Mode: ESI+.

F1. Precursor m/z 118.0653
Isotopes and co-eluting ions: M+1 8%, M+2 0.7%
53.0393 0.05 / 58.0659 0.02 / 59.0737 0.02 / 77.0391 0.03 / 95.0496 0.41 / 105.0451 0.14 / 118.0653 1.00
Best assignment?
Assigned ions: 77.0391 C6H5+, 53.0393 C4H5+. Ion formula probably C8H8N+. Observed at 85 s. CE 35.

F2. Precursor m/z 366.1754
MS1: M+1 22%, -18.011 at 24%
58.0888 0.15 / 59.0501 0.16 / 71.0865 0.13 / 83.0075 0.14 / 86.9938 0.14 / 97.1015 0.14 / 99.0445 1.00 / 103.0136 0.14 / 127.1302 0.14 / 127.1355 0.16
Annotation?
Low-mass fragments fit 99.0445 C5H7O2+, 97.1015 C7H13+. Ranked ion formulas (unconfirmed): C15H28NO9+ 0.31. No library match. Observed at 90 s. CE 35.

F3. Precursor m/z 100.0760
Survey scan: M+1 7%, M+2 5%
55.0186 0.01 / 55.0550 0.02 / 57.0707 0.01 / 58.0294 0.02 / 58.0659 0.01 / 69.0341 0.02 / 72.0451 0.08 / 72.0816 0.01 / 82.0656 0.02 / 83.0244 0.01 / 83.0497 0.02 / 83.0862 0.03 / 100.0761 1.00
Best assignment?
Mass differences fit NH3 to 83.0497, C2H4 to 72.0451, CH5N to 69.0341, CH3NO to 55.0550. Fragment formulas: 72.0451 C3H6NO+, 69.0341 C4H5O+. C5H10NO+; most likely C5H9NO as [M+H]+. No structure assigned. Observed at 87 s. CE 35.
Possible structures for C5H9NO [M+H]+ (probability): Butyl isocyanate, CCCCN=C=O 0.17; 4-ethylazetidin-2-one, CCC1CC(=O)N1 0.07; other 0.76

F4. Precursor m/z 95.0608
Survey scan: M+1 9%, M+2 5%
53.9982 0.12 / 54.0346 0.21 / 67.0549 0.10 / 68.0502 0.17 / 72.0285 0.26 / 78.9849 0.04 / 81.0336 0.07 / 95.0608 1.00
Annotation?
Mass differences fit HCN to 68.0502. Low-mass fragments fit 68.0502 C4H6N+, 67.0549 C5H7+. No formula scored well. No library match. Observed at 76 s. CE 35.

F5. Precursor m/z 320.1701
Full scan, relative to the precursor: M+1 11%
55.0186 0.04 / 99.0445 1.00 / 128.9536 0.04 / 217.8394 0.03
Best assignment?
Main product ions: 99.0445 C5H7O2+, 55.0186 C3H3O+. [M+NH4]+ of C14H22O7, probably Tetraethylene glycol diacrylate, C=CC(=O)OCCOCCOCCOCCOC(=O)C=C. Observed at 79 s. CE 35.
Possible structures for C14H22O7 [M+NH4]+ (probability): Tetraethylene glycol diacrylate, C=CC(=O)OCCOCCOCCOCCOC(=O)C=C 0.74; other 0.26

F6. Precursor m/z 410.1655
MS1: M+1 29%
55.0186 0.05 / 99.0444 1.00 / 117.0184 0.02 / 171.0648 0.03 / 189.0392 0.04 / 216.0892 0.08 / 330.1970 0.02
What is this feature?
C16H28NO11+; most likely C16H24O11 as [M+NH4]+. No structure assigned. Class: Saccharolipids. This scan alone may not settle the call. Observed at 82 s. CE 35.

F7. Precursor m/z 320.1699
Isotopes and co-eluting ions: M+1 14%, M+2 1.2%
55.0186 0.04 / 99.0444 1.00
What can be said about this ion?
Assigned ions: 99.0444 C5H7O2+, 55.0186 C3H3O+. [M+NH4]+ of C14H22O7, probably Tetraethylene glycol diacrylate, C=CC(=O)OCCOCCOCCOCCOC(=O)C=C. Observed at 91 s. CE 35.
Possible structures for C14H22O7 [M+NH4]+ (probability): Tetraethylene glycol diacrylate, C=CC(=O)OCCOCCOCCOCCOC(=O)C=C 0.74; other 0.26

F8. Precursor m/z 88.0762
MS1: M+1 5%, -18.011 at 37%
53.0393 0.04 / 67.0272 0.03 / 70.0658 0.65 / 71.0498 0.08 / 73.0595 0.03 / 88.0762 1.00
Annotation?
Mass differences fit NH3 to 71.0498, H2O to 70.0658. Fragments: 71.0498 C4H7O+, 70.0658 C4H8N+, 53.0393 C4H5+. C4H10NO+; most likely C4H9NO as [M+H]+. No structure assigned. Observed at 78 s. CE 35.
Possible structures for C4H9NO [M+H]+ (probability): 3-aminobut-3-en-2-ol, C=C(N)C(C)O 0.06; 1-aminobut-3-en-1-ol, C=CCC(N)O 0.04; 2-methylazetidin-2-ol, CC1(O)CCN1 0.04; other 0.86

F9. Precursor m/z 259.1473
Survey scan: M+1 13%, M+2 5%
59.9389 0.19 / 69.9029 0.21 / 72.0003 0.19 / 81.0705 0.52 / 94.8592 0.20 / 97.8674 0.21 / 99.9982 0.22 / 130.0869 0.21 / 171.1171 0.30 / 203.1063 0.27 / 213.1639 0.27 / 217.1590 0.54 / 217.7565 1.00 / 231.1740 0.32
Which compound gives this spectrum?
Low-mass fragments fit 171.1171 C13H15+, 130.0869 C6H12NO2+, 81.0705 C6H9+. No formula scored well. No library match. Observed at 89 s. CE 35.

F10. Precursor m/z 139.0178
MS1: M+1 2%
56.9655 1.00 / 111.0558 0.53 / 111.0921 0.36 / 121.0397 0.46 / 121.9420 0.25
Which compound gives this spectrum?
No formula scored well. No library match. Observed at 88 s. CE 35.

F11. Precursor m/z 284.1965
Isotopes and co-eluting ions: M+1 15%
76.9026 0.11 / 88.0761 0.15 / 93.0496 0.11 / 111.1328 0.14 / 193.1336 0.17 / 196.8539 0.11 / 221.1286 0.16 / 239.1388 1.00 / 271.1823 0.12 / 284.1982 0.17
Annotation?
Mass differences fit C2H7N to 239.1388, C3H9NO2 to 193.1336. Assigned ions: 239.1388 C12H19N2O3+, 221.1286 C12H17N2O2+, 193.1336 C11H17N2O+. Ion formula probably C14H26N3O3+. Observed at 88 s. CE 35.

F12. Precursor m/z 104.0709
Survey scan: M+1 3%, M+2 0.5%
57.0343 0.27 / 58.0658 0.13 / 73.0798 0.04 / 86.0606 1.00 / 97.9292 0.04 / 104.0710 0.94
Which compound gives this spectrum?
Mass differences fit H2O to 86.0606, CH2O2 to 58.0658. Assigned ions: 86.0606 C4H8NO+, 58.0658 C3H8N+, 57.0343 C3H5O+. [M+H]+ of C4H9NO2, probably 3-aminoisobutanoic acid, CC(CN)C(=O)O. Observed at 79 s. CE 35.
Possible structures for C4H9NO2 [M+H]+ (probability): 3-aminoisobutanoic acid, CC(CN)C(=O)O 0.80; other 0.20

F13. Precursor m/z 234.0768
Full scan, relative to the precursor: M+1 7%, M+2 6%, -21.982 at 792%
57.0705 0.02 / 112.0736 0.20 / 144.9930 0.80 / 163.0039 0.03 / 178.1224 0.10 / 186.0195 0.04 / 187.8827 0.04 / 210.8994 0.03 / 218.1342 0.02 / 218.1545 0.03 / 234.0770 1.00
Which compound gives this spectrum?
Assigned ions: 144.9930 C3H6NaO3S+, 112.0736 C4H11NNaO+. [M+Na]+ of C7H17NO4S; best candidate, uncertain: C[N+](C)(CCO)CCCS(=O)(=O)[O-]. Class: Organic sulfonic acids and derivatives. Observed at 86 s. CE 35.
Possible structures for C7H17NO4S [M+Na]+ (probability): C[N+](C)(CCO)CCCS(=O)(=O)[O-] 0.54; other 0.46

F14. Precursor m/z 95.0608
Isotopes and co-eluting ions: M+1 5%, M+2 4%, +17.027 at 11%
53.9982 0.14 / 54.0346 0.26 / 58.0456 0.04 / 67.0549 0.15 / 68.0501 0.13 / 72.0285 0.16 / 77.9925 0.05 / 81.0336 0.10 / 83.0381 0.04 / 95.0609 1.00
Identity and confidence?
Mass differences fit HCN to 68.0501. Low-mass fragments fit 68.0501 C4H6N+, 67.0549 C5H7+. No formula scored well. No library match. Observed at 88 s. CE 35.

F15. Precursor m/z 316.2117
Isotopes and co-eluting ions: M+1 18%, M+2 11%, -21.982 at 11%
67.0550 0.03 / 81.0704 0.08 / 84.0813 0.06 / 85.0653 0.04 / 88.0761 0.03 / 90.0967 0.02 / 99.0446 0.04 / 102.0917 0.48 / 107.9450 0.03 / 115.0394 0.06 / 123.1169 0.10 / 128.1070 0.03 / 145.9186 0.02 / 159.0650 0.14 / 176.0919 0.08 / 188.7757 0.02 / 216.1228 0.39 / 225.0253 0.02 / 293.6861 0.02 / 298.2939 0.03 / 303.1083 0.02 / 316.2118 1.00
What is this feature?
Fragment formulas: 216.1228 C10H18NO4+, 159.0650 C7H11O4+, 123.1169 C9H15+, 102.0917 C5H12NO+. [M+H]+ of C16H29NO5; best candidate, uncertain: COC(=O)CCC(=O)OCCN1C(C)(C)CC(O)CC1(C)C. Class: Fatty Acyls. Observed at 84 s. CE 35.
Possible structures for C16H29NO5 [M+H]+ (probability): COC(=O)CCC(=O)OCCN1C(C)(C)CC(O)CC1(C)C 0.60; C=C(CC(=O)OC)OOCCN1C(C)(C)CC(O)CC1(C)C 0.07; COC(=O)CCC(=O)OCCN1C(C)(C)CCC(O)C1(C)C 0.05; other 0.28

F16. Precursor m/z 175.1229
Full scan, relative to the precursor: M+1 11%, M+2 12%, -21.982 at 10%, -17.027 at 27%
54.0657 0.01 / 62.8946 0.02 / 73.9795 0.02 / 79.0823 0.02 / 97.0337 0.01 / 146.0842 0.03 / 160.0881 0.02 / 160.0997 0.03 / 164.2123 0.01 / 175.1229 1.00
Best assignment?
Ion formula probably C11H15N2+. Observed at 80 s. CE 35.

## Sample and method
Mass spectrometer: Q Exactive
Study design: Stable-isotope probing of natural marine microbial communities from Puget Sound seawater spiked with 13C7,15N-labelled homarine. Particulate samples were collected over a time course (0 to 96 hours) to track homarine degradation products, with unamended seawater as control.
Method: HILIC positive mode DDA
Run type: blank
Project: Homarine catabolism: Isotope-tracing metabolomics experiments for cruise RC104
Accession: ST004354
